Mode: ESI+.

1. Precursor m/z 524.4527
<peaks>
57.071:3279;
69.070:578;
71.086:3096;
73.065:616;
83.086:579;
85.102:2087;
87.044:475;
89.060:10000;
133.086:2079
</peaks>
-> Low-mass fragments fit 133.086 C6H13O3+, 89.060 C4H9O2+, 85.102 C6H13+, 83.086 C6H11+, 71.086 C5H11+. Possible markers: 133.086 (polyethylene glycol unit), 89.060 (polyethylene glycol unit). No formula scored well. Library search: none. Retention time: 8.2 min.

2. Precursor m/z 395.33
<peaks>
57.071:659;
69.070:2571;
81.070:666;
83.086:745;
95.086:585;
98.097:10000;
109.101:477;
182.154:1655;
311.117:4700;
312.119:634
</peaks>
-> Low-mass fragments fit 98.097 C6H12N+, 95.086 C7H11+, 83.086 C6H11+, 81.070 C6H9+. No formula scored well. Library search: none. Retention time: 8.2 min.

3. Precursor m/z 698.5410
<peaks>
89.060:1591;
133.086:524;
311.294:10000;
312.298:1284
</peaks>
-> Low-mass fragments fit 133.086 C6H13O3+, 89.060 C4H9O2+. Possible markers: 89.060 (polyethylene glycol unit). No formula scored well. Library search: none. Retention time: 8.3 min.

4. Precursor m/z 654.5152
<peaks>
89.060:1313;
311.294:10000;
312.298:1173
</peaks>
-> Low-mass fragments fit 89.060 C4H9O2+. No formula scored well. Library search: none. Retention time: 8.3 min.

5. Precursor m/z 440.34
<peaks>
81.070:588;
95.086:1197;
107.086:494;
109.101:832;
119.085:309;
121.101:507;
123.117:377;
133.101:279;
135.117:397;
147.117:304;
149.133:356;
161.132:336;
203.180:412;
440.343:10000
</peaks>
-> Low-mass fragments fit 161.132 C12H17+, 149.133 C11H17+, 147.117 C11H15+, 135.117 C10H15+, 133.101 C10H13+, 123.117 C9H15+, 119.085 C9H11+, 109.101 C8H13+, 107.086 C8H11+, 95.086 C7H11+, 81.070 C6H9+. No formula scored well. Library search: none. Retention time: 8.4 min.

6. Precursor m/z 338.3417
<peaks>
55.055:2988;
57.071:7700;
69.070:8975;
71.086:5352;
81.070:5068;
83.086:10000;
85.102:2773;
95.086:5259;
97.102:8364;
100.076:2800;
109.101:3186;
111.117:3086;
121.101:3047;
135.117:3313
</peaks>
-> Low-mass fragments fit 135.117 C10H15+, 111.117 C8H15+, 109.101 C8H13+, 100.076 C5H10NO+, 97.102 C7H13+, 95.086 C7H11+, 85.102 C6H13+, 83.086 C6H11+, 81.070 C6H9+. No formula scored well. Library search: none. Retention time: 8.4 min.

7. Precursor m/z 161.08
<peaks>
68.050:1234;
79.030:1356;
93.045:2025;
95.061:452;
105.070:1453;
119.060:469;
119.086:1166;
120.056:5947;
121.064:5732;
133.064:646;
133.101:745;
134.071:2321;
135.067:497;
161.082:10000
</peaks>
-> Low-mass fragments fit 95.061 C5H7N2+, 93.045 C5H5N2+, 79.030 C4H3N2+. No formula scored well. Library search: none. Retention time: 8.4 min.

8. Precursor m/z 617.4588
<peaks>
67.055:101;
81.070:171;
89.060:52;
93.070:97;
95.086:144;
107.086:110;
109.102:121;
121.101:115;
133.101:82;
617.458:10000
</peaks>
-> Tentatively the lipid FA 36:4;O4 (C36H64O6, [M+Na]+). What was isolated is the M+2 isotope of that ion. Estimated probability 0.56. Retention time: 8.4 min.

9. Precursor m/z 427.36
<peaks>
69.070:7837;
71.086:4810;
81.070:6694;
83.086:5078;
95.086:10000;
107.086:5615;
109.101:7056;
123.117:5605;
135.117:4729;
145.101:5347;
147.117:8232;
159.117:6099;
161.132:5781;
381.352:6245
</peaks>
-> Low-mass fragments fit 161.132 C12H17+, 159.117 C12H15+, 147.117 C11H15+, 145.101 C11H13+, 135.117 C10H15+, 123.117 C9H15+, 109.101 C8H13+, 107.086 C8H11+, 95.086 C7H11+, 83.086 C6H11+, 81.070 C6H9+, 71.086 C5H11+. No formula scored well. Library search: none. Retention time: 8.4 min.

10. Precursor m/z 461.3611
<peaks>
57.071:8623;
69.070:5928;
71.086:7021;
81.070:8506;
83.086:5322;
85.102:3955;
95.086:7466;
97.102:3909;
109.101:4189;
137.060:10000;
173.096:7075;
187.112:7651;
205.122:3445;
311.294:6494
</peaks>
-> Low-mass fragments fit 173.096 C12H13O+, 109.101 C8H13+, 97.102 C7H13+, 95.086 C7H11+, 85.102 C6H13+, 83.086 C6H11+, 81.070 C6H9+. No formula scored well. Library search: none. Retention time: 8.5 min.

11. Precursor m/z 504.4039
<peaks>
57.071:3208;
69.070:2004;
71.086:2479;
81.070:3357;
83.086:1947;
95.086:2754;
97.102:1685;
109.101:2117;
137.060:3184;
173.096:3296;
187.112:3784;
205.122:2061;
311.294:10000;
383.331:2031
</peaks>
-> Low-mass fragments fit 137.060 C8H9O2+, 109.101 C8H13+, 97.102 C7H13+, 95.086 C7H11+, 83.086 C6H11+, 81.070 C6H9+. No formula scored well. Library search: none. Retention time: 8.5 min.

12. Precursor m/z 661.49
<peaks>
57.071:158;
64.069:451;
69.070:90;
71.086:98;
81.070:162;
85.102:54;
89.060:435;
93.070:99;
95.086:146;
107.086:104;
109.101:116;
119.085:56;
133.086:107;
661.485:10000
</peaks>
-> Low-mass fragments fit 133.086 C6H13O3+, 119.085 C9H11+, 109.101 C8H13+, 107.086 C8H11+, 95.086 C7H11+, 93.070 C7H9+, 89.060 C4H9O2+, 81.070 C6H9+. Possible markers: 133.086 (polyethylene glycol unit), 89.060 (polyethylene glycol unit). No formula scored well. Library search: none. Retention time: 8.5 min.

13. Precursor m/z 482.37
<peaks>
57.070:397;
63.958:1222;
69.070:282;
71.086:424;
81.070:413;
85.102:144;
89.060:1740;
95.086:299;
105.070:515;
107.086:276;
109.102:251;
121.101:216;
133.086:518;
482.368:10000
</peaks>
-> Low-mass fragments fit 133.086 C6H13O3+, 109.102 C8H13+, 107.086 C8H11+, 105.070 C8H9+, 95.086 C7H11+, 89.060 C4H9O2+, 85.102 C6H13+, 81.070 C6H9+, 69.070 C5H9+. Possible markers: 133.086 (polyethylene glycol unit), 89.060 (polyethylene glycol unit). No formula scored well. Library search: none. Retention time: 8.5 min.

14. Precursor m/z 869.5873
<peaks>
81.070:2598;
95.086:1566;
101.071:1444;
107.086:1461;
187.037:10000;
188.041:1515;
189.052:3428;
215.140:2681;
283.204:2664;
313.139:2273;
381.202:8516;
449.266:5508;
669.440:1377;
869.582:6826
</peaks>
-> Low-mass fragments fit 107.086 C8H11+, 101.071 C4H9N2O+, 95.086 C7H11+, 81.070 C6H9+. No formula scored well. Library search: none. Retention time: 8.5 min.

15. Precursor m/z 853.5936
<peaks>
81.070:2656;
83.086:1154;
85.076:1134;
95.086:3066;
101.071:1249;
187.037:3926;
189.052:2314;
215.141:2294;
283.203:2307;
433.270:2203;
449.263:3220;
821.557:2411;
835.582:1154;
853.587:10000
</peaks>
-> Low-mass fragments fit 101.071 C4H9N2O+, 95.086 C7H11+, 85.076 C4H9N2+, 83.086 C6H11+, 81.070 C6H9+. No formula scored well. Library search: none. Retention time: 8.5 min.

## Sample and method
Sample origin: Euphorbiaceae
Instrument: Q-Exactive Plus
Study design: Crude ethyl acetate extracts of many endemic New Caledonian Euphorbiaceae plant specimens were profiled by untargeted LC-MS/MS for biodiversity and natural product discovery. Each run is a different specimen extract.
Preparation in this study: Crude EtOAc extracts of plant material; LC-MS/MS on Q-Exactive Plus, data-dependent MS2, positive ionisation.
Material: plant crude extract
Method: Q-Exactive Plus, ddMS2, positive mode
Extract: ethyl acetate
Setting: New Caledonia
Data set: New Caledonian Euphorbiaceae part2
